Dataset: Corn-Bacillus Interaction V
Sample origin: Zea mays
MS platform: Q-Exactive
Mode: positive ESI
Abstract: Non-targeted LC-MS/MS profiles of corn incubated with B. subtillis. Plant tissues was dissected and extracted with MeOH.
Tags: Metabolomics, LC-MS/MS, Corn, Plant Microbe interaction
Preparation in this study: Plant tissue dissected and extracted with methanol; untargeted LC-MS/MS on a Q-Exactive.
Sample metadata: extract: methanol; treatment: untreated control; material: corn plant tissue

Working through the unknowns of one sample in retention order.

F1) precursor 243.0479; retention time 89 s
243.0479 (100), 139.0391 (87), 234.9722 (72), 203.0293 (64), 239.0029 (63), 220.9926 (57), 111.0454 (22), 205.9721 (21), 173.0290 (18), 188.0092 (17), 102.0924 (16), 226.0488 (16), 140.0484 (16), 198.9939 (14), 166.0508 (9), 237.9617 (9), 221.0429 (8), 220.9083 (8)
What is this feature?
Tentative composition C8H12NaO7+. This ion alone may not settle the call. Much of the strong signal is not assigned to this ion.

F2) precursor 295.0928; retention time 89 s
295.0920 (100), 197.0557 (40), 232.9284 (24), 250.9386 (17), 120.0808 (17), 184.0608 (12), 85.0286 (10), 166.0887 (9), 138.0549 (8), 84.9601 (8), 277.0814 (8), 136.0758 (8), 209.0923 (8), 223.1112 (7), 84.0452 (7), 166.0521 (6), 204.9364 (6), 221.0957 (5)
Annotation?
Losses from the precursor: H2O to 277.0814, C3H2O3 to 209.0923. Tentative composition C13H15N2O6+. A better scan would help confirm this. Estimated probability 0.79.

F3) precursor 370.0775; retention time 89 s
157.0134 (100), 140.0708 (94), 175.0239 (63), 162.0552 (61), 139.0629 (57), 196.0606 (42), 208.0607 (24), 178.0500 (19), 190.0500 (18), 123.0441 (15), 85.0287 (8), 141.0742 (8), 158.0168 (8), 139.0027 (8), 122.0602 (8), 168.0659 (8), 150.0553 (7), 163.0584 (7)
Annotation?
Likely formula C15H15NO10 ([M+H]+, ion C15H16NO10+). A better scan would help confirm this. Estimated probability 0.79.

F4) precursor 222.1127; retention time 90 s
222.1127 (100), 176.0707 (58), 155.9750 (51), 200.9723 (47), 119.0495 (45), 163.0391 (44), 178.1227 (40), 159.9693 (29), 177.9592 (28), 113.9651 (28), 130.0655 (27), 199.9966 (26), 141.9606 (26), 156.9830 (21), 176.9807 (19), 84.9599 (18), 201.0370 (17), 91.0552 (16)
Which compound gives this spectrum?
Losses from the precursor: CO2 to 178.1227, C2H6O to 176.0707, C3H9N to 163.0391. Peaks explained: 176.0707 C10H10NO2+, 119.0495 C8H7O+. Ion formula C12H16NO3+; adduct and structure open. Much of the strong signal is not assigned to this ion.

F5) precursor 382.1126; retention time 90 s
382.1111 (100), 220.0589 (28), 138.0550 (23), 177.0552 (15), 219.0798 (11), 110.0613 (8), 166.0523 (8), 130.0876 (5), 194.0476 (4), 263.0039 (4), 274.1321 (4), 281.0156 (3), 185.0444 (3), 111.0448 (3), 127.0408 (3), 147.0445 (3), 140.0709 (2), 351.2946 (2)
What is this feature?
Losses from the precursor: C6H10O5 to 220.0589. By mass alone: 140.0709 C7H10NO2+, 111.0448 C6H7O2+. No confident formula. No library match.

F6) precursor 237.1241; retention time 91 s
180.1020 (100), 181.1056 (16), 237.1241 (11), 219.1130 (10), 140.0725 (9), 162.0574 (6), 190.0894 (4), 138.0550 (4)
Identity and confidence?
Likely formula C12H16N2O3 ([M+H]+, ion C12H17N2O3+). Likely class: Carboxylic acids and derivatives. A better scan would help confirm this. Estimated probability 0.82.

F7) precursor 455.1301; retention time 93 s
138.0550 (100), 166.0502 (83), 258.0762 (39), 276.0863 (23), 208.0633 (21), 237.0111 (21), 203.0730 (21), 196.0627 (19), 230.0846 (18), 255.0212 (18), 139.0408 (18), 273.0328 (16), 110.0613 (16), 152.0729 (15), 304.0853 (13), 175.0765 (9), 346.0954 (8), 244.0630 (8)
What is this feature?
No confident formula. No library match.

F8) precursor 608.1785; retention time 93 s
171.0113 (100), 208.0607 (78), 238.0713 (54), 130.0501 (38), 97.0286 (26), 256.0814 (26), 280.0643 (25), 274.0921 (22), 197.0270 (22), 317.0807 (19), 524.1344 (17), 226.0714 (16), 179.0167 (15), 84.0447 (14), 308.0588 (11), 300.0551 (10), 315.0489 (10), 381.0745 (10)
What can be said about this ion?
By mass alone: 130.0501 C5H8NO3+, 97.0286 C5H5O2+, 84.0447 C4H6NO+. No confident formula. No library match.

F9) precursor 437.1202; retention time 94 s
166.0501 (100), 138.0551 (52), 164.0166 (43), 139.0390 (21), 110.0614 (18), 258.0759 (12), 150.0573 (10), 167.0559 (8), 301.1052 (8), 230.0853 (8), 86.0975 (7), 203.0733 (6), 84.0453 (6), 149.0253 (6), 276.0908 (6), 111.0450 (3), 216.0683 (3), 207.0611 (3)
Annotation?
By mass alone: 138.0551 C7H8NO2+, 84.0453 C4H6NO+. No confident formula. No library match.

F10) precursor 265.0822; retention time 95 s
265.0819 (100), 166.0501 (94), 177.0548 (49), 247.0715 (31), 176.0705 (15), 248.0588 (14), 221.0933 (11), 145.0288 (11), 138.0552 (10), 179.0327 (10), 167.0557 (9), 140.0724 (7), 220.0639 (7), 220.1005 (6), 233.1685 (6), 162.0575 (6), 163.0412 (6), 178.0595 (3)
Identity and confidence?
Losses from the precursor: H2O to 247.0715, CO2 to 221.0933. Ion formula C12H13N2O5+; adduct and structure open. A better scan would help confirm this. Estimated probability 0.98.

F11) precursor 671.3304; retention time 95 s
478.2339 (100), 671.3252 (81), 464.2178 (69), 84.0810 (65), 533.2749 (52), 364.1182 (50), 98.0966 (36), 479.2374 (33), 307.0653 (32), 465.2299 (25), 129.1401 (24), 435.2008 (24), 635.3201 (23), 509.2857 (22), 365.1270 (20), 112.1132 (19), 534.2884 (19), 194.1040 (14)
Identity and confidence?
By mass alone: 98.0966 C6H12N+, 84.0810 C5H10N+. Commonly read as 84.0810 (lysine or pipecolate immonium), though other structures fit. No confident formula. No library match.

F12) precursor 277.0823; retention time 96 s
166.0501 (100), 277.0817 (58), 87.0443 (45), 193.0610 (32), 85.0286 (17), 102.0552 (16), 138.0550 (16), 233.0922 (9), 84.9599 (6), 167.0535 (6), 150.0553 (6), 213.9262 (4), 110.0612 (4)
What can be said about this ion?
Tentative composition C13H13N2O5+. This ion alone may not settle the call. Estimated probability 0.54.

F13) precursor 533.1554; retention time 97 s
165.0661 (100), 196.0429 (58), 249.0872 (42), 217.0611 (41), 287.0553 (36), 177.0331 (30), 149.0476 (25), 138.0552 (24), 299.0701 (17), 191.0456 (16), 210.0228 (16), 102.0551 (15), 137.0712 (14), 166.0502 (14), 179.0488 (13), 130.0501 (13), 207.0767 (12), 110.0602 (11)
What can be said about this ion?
Likely formula C20H28N4O11S ([M+H]+, ion C20H29N4O11S+). A better scan would help confirm this. Estimated probability 0.72.

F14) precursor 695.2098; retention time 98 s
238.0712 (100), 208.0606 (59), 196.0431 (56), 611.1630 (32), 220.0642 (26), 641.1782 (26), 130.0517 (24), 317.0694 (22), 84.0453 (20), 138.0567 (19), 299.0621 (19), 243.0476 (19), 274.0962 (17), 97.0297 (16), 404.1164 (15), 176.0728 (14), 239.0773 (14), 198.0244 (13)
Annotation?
Losses from the precursor: 3 H2O to 641.1782. By mass alone: 84.0453 C4H6NO+. Commonly read as 84.0453 (glutamate or glutamine fragment), though other structures fit. No confident formula. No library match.

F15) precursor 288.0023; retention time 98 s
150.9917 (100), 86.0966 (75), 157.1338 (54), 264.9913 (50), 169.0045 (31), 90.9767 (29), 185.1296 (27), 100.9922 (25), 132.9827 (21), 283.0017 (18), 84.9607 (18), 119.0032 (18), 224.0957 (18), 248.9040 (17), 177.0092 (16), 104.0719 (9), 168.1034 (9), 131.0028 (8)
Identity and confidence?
Probably not a sample metabolite as such: calcium adduct ion, CaC9H9N2O5Na+. A better scan would help confirm this. Estimated probability 0.71.
